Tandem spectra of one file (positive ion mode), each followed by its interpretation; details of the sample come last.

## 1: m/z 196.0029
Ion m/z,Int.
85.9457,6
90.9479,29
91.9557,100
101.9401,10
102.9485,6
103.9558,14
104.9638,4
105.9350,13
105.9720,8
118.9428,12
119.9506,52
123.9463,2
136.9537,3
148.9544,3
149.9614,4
Likely inorganic or metal-containing ion. RT 758 s.

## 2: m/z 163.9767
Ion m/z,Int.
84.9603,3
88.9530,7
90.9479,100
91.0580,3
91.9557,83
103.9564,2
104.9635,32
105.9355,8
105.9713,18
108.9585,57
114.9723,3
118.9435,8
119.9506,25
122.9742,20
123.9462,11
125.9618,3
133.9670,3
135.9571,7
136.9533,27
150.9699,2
Likely inorganic or metal-containing ion. RT 760 s.

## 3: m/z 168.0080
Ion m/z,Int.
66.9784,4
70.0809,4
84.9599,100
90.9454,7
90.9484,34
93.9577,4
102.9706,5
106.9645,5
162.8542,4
Likely inorganic or metal-containing ion. RT 760 s.

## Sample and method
Mass spectrometer: Thermo Fusion
Material: metabolite standards
Run type: standard
Dataset: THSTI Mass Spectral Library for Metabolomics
Tags: metabolomics, standards
MassIVE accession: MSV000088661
